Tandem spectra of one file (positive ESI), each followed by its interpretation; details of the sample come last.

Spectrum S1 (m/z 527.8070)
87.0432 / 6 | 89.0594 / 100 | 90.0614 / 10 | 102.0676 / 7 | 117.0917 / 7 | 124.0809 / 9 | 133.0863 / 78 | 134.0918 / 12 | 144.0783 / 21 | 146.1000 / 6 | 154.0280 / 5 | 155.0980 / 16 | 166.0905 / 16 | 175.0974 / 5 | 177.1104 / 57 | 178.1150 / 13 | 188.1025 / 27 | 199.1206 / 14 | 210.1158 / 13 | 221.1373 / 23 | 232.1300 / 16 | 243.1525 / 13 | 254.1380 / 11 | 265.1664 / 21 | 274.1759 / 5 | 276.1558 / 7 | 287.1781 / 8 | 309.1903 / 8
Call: Low-mass fragments fit 133.0863 C6H13O3+, 117.0917 C6H13O2+, 89.0594 C4H9O2+, 87.0432 C4H7O2+. No formula scored well. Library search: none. RT = 3.5 min

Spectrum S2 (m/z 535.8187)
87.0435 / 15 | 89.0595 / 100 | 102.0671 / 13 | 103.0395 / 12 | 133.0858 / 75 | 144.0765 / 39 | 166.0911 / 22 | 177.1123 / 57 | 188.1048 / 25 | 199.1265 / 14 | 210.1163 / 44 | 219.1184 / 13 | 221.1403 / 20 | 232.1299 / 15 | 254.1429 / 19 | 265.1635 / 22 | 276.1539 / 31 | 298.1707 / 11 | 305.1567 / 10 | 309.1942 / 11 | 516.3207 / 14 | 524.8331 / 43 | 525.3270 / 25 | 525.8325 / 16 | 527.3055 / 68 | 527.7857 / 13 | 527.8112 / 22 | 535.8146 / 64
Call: Low-mass fragments fit 103.0395 C4H7O3+, 89.0595 C4H9O2+, 87.0435 C4H7O2+. No formula scored well. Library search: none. RT = 3.5 min

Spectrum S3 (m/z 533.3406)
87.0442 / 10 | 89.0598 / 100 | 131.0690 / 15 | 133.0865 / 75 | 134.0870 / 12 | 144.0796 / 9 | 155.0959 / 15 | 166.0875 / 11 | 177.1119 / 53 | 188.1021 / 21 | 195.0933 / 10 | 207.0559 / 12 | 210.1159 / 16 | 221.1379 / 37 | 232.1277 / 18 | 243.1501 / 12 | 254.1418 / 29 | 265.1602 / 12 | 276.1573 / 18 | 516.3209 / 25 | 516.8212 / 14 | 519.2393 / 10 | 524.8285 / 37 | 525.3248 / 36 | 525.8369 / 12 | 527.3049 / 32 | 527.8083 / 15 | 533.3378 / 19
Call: Low-mass fragments fit 133.0865 C6H13O3+, 89.0598 C4H9O2+, 87.0442 C4H7O2+. No formula scored well. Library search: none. RT = 3.5 min

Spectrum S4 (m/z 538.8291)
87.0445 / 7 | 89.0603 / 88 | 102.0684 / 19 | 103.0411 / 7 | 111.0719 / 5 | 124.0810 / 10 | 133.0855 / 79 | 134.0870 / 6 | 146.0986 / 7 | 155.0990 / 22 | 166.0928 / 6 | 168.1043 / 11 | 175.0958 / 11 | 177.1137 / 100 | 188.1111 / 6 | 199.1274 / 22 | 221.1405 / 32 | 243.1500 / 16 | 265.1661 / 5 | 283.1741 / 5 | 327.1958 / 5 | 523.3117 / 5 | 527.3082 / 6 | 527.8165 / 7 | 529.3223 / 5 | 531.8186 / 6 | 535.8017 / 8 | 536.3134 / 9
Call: Low-mass fragments fit 89.0603 C4H9O2+, 87.0445 C4H7O2+. No formula scored well. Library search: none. RT = 3.5 min

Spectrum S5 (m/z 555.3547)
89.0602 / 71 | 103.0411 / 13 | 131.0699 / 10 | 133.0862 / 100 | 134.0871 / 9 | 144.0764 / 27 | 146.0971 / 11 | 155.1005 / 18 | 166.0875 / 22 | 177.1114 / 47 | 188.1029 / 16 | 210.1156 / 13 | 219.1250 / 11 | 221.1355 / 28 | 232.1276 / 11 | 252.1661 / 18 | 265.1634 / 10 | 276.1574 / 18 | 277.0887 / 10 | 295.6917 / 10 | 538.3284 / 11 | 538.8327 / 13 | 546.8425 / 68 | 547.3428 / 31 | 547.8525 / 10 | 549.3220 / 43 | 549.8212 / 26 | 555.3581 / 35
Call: Tentative composition C30H51O9+. A better scan would help confirm this. Much of the strong signal is not assigned to this ion. RT = 3.5 min

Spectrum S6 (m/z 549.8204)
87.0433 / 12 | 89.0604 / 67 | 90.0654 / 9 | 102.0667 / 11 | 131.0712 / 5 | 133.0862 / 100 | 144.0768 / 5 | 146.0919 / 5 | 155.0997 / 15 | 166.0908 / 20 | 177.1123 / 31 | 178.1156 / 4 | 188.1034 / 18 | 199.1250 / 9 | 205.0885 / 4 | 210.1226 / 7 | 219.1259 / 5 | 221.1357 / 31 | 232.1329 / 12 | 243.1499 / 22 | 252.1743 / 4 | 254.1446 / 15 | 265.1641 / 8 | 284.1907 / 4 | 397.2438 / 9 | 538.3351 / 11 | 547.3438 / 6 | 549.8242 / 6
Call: Low-mass fragments fit 133.0862 C6H13O3+, 89.0604 C4H9O2+, 87.0433 C4H7O2+. No formula scored well. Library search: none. RT = 3.5 min

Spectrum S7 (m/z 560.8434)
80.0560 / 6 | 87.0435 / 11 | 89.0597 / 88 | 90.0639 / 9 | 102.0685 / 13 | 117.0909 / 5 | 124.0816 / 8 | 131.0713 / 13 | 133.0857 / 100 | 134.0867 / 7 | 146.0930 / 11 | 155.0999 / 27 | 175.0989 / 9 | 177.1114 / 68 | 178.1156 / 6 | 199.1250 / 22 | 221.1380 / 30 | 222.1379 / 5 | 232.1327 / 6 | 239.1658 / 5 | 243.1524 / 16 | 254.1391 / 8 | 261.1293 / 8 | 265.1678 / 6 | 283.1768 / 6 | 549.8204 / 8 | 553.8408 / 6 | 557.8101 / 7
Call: Low-mass fragments fit 89.0597 C4H9O2+, 87.0435 C4H7O2+. No formula scored well. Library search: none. RT = 3.5 min

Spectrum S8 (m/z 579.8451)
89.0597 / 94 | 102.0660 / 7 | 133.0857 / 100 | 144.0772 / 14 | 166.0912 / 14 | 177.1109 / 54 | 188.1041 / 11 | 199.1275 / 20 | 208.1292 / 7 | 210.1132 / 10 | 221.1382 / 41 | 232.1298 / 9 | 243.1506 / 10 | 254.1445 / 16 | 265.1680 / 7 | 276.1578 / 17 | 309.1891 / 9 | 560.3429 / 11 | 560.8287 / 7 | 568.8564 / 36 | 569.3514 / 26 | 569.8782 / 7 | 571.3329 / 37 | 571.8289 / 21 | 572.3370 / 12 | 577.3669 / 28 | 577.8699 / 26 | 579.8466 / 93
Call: Low-mass fragments fit 89.0597 C4H9O2+. No formula scored well. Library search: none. RT = 3.5 min

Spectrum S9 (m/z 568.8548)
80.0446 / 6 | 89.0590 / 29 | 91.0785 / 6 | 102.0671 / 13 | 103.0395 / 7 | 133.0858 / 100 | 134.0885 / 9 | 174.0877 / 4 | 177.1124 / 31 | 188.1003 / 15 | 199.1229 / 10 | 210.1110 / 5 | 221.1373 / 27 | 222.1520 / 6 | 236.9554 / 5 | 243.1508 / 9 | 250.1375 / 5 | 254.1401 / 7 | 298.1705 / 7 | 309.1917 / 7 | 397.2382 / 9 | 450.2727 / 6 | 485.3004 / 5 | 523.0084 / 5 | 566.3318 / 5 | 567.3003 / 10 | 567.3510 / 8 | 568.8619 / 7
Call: Low-mass fragments fit 103.0395 C4H7O3+, 89.0590 C4H9O2+. No formula scored well. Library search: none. RT = 3.6 min

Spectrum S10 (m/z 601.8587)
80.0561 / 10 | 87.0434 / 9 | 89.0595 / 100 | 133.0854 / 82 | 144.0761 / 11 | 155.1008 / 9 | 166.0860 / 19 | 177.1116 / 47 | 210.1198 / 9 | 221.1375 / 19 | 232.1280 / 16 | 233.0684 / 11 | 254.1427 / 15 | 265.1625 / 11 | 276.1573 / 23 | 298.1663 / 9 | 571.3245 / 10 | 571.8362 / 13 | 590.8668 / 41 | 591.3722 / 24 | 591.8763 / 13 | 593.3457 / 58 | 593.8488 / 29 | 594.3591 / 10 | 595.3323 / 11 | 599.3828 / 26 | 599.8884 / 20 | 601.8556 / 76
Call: Low-mass fragments fit 144.0761 C5H10N3O2+, 89.0595 C4H9O2+, 87.0434 C4H7O2+. No formula scored well. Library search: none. RT = 3.6 min

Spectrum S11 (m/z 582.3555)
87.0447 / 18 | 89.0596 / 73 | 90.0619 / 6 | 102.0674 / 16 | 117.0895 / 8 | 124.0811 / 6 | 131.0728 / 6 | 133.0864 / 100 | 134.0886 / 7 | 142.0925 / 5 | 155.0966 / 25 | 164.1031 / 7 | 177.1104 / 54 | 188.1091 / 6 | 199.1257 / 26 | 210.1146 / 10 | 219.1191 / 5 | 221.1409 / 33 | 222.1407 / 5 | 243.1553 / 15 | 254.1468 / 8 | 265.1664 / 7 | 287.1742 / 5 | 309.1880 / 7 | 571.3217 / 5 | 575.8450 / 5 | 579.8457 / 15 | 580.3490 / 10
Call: Low-mass fragments fit 133.0864 C6H13O3+, 89.0596 C4H9O2+, 87.0447 C4H7O2+. No formula scored well. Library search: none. RT = 3.6 min

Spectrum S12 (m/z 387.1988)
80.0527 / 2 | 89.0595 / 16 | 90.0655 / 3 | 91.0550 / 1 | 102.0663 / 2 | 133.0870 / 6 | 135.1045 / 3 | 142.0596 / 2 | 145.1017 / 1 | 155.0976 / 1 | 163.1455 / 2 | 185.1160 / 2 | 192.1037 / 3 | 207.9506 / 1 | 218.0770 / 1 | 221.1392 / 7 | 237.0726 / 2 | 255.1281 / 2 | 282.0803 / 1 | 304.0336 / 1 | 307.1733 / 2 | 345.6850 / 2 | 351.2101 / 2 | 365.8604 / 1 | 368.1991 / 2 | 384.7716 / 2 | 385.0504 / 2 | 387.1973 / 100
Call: Likely formula C17H32O8 ([M+Na]+, ion C17H32NaO8+). Another ion of the same compound would help confirm this. RT = 3.6 min.
Peak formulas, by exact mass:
  387.1973 C17H32NaO8+ (precursor)
  307.1733 C14H27O7+ (loss of C3H5NaO)
  221.1392 C10H21O5+
  185.1160 C10H17O3+
  145.1017 C11H13+
  91.0550 C7H7+
  89.0595 C4H9O2+

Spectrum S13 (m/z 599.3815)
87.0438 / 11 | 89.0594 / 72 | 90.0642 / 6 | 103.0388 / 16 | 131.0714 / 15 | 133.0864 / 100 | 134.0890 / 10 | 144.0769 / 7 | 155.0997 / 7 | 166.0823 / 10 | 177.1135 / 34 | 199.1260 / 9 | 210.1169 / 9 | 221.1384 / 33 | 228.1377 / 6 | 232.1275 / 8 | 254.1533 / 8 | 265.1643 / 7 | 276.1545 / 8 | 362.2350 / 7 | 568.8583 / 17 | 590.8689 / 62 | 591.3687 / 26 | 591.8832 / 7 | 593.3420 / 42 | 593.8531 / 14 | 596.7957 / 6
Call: Low-mass fragments fit 133.0864 C6H13O3+, 103.0388 C4H7O3+, 89.0594 C4H9O2+, 87.0438 C4H7O2+. No formula scored well. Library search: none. RT = 3.6 min

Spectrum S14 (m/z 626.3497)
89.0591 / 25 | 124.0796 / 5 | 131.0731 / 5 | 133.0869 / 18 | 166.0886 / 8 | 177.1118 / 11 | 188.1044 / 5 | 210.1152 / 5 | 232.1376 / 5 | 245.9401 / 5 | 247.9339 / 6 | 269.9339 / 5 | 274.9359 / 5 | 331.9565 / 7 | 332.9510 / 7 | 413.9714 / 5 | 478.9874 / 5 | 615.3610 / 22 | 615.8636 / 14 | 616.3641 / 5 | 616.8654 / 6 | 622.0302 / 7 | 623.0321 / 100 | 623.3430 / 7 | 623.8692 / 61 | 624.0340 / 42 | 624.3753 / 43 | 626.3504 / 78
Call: Tentative composition C30H53NNaO11+. Another ion of the same compound would help confirm this. Much of the strong signal is not assigned to this ion. RT = 3.6 min

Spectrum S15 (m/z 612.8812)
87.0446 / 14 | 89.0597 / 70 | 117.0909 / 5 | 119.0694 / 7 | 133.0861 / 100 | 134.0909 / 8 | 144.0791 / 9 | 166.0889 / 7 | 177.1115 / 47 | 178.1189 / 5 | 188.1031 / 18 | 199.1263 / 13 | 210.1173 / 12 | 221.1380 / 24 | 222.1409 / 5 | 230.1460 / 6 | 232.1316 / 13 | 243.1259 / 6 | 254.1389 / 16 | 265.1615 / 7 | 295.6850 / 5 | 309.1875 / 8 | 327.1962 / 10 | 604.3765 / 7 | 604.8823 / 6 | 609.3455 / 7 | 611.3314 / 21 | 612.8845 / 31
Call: Low-mass fragments fit 133.0861 C6H13O3+, 119.0694 C5H11O3+, 89.0597 C4H9O2+, 87.0446 C4H7O2+. No formula scored well. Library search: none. RT = 3.6 min

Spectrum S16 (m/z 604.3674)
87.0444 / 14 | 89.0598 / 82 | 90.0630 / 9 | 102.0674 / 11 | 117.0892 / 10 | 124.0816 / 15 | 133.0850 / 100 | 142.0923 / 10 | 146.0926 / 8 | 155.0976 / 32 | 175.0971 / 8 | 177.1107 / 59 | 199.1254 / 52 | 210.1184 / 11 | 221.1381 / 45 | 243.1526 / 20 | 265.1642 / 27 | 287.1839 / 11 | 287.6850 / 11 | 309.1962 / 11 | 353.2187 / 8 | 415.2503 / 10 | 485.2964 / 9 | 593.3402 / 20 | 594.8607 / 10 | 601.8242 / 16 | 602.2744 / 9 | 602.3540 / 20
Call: Tentative composition C30H54NO11+. A better scan would help confirm this. RT = 3.6 min.
Peak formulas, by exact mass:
  485.2964 C22H45O11+
  415.2503 C18H39O10+
  287.1839 C15H27O5+
  265.1642 C12H25O6+
  221.1381 C10H21O5+
  177.1107 C8H17O4+
  175.0971 C8H15O4+
  133.0850 C6H13O3+
  89.0598 C4H9O2+
  87.0444 C4H7O2+

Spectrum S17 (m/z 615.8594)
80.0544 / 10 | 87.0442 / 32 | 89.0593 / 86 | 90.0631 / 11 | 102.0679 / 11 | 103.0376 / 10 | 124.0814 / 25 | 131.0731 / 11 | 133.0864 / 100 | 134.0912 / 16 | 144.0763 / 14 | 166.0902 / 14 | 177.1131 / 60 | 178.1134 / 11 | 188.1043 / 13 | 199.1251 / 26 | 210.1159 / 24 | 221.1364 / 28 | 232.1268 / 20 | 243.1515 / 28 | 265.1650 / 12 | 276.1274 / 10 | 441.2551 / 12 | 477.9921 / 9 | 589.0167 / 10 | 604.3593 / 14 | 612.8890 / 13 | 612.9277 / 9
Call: Low-mass fragments fit 133.0864 C6H13O3+, 89.0593 C4H9O2+, 87.0442 C4H7O2+. No formula scored well. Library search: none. RT = 3.6 min

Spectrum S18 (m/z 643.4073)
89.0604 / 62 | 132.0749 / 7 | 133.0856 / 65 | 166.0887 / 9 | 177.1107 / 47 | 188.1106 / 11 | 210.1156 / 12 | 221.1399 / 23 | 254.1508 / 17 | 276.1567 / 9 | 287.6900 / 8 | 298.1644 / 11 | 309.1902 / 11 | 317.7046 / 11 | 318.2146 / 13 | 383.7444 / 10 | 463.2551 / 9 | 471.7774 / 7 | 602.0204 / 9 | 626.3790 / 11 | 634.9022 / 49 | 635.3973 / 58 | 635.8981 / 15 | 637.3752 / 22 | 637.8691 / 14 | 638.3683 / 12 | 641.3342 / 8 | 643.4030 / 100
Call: Precursor loses NH3 to 626.3790. Low-mass fragments fit 89.0604 C4H9O2+. No formula scored well. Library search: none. RT = 3.6 min

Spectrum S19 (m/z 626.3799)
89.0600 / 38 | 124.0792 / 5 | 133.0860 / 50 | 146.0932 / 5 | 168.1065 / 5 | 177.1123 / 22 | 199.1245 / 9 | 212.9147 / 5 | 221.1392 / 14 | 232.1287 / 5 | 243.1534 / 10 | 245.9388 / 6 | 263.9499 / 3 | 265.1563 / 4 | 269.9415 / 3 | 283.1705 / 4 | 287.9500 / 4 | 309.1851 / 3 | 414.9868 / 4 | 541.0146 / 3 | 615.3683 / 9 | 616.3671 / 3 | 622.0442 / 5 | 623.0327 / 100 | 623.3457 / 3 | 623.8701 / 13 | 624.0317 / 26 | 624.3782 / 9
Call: Low-mass fragments fit 133.0860 C6H13O3+, 89.0600 C4H9O2+. No formula scored well. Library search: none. RT = 3.6 min

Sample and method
Organism: Homo sapiens
Instrument: maXis
Study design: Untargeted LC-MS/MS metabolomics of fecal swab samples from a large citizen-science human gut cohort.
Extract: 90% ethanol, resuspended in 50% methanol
Material: feces
Data set: AmericanGut3K dataset
Tags: Fecal
MassIVE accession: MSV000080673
